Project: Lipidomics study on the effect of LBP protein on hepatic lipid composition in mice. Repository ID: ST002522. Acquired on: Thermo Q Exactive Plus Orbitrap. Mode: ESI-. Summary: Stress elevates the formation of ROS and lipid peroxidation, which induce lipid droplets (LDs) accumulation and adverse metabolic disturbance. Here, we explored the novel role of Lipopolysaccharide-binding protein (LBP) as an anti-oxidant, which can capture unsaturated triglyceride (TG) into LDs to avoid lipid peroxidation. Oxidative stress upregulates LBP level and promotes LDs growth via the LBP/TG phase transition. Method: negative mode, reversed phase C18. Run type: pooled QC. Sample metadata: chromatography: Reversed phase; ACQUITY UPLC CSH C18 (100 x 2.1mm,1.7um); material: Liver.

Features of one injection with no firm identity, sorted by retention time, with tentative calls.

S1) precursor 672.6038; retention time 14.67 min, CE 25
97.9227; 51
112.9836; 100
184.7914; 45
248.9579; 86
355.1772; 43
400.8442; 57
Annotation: Reads as inorganic or metal-containing ion. Estimated probability 0.65.

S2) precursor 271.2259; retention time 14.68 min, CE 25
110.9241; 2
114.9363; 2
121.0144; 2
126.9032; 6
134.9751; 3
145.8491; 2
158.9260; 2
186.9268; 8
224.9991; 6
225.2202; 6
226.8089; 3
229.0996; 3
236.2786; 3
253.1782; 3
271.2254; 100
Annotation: Neutral losses: CH2O2 to 225.2202. Ion formula probably C16H31O3-.

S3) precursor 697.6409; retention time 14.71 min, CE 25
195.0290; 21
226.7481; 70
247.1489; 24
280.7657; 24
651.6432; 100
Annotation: Reads as inorganic or metal-containing ion. Estimated probability 0.65.

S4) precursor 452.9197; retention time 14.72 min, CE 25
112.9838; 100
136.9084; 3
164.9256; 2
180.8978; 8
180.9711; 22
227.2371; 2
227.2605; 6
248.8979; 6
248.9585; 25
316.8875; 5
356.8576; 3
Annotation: Reads as inorganic or metal-containing ion. Estimated probability 0.80.

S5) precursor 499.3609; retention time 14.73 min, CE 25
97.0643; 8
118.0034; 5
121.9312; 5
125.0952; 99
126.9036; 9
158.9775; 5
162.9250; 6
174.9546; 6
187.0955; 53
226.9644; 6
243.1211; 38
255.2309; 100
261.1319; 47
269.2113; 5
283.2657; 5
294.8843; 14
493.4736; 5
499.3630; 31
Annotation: Candidate ion formulas, none certain: C22H52N4O6P- (score 0.25, explains 64%).

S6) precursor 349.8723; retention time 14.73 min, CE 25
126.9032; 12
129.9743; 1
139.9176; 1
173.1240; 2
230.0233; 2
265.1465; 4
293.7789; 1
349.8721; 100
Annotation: Reads as inorganic or metal-containing ion. This scan alone may not settle the call. Estimated probability 0.78.

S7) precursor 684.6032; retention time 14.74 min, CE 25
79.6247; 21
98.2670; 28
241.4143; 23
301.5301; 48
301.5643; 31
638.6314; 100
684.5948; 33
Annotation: Composition C42H83ClNO3-; not identified further. This ion alone may not settle the call. Some main peaks are unassigned, so the spectrum may be mixed.

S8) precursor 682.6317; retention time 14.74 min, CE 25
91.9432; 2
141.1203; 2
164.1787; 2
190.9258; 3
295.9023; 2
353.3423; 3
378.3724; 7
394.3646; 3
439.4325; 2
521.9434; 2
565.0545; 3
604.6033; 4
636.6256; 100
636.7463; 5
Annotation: Neutral losses: CH2O2 to 636.6256. Composition C42H84NO5-; not identified further. Likely class: Sphingolipids. This scan alone may not settle the call. Estimated probability 0.96.

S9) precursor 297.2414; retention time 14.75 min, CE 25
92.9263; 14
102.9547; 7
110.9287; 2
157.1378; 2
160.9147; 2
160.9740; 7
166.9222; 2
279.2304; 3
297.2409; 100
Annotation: Reads as inorganic or metal-containing ion. Estimated probability 0.80.

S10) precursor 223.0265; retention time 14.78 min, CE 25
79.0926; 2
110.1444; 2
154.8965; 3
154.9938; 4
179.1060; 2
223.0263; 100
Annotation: Reads as inorganic or metal-containing ion. This scan alone may not settle the call. Estimated probability 0.78.

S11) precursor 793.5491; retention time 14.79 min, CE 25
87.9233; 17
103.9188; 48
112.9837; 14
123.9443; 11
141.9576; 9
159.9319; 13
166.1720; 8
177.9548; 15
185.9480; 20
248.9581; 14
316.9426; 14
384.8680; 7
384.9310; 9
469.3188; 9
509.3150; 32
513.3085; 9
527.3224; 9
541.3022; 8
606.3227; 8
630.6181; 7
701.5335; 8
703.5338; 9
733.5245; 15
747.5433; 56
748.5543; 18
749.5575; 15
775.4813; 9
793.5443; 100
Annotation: Neutral losses: CO2 to 749.5575, CH2O2 to 747.5433.

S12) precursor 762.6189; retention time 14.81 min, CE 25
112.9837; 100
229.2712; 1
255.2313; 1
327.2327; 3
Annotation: Composition C44H85NNaO7-; not identified further. This ion alone may not settle the call. Some main peaks are unassigned, so the spectrum may be mixed.

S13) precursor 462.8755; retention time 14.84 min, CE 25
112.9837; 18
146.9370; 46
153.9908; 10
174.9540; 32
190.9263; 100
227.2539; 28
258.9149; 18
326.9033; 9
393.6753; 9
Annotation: Reads as inorganic or metal-containing ion. Estimated probability 0.80.

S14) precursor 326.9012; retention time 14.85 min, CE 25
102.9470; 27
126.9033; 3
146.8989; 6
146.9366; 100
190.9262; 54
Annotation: Reads as inorganic or metal-containing ion. Estimated probability 0.80.

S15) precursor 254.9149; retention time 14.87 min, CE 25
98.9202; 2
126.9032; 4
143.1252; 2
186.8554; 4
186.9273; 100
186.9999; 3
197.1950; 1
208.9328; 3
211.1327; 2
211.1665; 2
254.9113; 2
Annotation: Reads as inorganic or metal-containing ion. Estimated probability 0.80.

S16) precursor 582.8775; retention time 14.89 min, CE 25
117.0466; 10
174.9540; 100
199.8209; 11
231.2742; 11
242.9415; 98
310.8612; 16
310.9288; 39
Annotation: Reads as inorganic or metal-containing ion. Estimated probability 0.80.

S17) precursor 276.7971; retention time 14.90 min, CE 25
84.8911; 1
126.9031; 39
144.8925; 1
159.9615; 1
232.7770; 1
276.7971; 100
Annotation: Reads as inorganic or metal-containing ion. Estimated probability 0.65.

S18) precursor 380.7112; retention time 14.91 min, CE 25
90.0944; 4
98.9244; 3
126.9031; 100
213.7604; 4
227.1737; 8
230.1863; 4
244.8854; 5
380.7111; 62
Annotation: Reads as inorganic or metal-containing ion. Estimated probability 0.65.

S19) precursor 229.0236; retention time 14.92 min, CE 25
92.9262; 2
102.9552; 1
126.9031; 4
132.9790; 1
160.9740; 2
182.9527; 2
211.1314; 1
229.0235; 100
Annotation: Reads as inorganic or metal-containing ion. Estimated probability 0.80.
